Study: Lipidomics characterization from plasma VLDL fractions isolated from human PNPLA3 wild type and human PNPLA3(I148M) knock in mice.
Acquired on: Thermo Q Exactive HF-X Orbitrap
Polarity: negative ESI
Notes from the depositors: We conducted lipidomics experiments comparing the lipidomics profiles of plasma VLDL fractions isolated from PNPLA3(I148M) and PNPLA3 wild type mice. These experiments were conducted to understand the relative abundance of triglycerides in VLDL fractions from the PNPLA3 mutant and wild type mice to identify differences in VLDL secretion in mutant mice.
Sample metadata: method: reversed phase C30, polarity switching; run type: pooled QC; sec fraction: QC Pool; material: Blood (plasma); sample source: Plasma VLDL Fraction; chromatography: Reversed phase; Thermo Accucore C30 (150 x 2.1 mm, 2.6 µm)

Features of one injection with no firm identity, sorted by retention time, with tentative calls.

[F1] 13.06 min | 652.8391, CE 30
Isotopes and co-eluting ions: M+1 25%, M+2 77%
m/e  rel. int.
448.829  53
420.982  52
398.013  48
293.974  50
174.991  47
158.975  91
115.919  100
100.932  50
Likely inorganic or metal-containing ion.

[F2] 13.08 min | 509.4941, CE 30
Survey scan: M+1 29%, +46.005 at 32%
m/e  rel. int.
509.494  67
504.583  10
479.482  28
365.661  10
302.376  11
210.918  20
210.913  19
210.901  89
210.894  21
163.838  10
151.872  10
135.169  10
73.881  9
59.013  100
Best ion formula, uncertain: C33H65O3-. This scan alone may not settle the call.

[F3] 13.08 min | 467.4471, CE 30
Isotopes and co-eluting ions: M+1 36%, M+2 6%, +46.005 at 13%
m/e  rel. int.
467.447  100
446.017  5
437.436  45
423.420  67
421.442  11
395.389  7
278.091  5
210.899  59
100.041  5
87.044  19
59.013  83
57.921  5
Ion formula C30H59O3-; adduct and structure open.

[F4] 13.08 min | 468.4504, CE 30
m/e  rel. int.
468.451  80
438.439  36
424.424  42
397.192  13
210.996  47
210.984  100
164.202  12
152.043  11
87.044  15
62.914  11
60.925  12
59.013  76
Ion formula C30H59O3-; adduct and structure open. The selected precursor is its M+1 isotope peak. The spectrum may be mixed.

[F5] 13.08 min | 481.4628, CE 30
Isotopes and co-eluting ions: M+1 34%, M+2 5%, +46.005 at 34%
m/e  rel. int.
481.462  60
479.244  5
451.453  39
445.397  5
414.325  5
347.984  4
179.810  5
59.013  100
Best ion formula, uncertain: C31H61O3-.

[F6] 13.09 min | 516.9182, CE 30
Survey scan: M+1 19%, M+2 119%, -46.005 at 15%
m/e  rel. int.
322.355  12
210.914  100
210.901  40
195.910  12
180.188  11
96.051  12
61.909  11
Likely inorganic or metal-containing ion.

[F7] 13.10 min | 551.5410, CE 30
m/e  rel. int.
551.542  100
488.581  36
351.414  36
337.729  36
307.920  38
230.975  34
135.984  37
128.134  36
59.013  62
Likely inorganic or metal-containing ion. The spectrum may be mixed.

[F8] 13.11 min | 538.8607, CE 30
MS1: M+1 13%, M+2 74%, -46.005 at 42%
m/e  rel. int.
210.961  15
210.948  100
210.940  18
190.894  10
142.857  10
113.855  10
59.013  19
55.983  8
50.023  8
Likely inorganic or metal-containing ion.
